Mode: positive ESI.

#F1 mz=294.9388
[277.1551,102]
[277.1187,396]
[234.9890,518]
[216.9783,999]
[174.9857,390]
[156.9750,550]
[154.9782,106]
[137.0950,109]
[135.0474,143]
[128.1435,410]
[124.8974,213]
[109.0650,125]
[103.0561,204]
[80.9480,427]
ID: Reads as inorganic or metal-containing ion. This scan alone may not settle the call. Observed at 0.6 min.

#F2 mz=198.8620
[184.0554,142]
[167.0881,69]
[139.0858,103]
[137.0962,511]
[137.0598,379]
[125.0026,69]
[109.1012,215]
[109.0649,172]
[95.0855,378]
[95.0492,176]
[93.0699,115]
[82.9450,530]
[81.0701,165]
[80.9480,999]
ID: Reads as inorganic or metal-containing ion. This scan alone may not settle the call. Observed at 0.7 min.

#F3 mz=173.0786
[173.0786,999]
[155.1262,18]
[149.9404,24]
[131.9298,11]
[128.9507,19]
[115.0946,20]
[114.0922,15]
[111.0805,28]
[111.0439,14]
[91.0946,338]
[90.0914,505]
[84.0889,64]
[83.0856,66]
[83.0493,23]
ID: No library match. Formula: undetermined. Observed at 0.7 min.

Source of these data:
Source given for the study: environmental samples
Instrument: Q Exactive
Preparation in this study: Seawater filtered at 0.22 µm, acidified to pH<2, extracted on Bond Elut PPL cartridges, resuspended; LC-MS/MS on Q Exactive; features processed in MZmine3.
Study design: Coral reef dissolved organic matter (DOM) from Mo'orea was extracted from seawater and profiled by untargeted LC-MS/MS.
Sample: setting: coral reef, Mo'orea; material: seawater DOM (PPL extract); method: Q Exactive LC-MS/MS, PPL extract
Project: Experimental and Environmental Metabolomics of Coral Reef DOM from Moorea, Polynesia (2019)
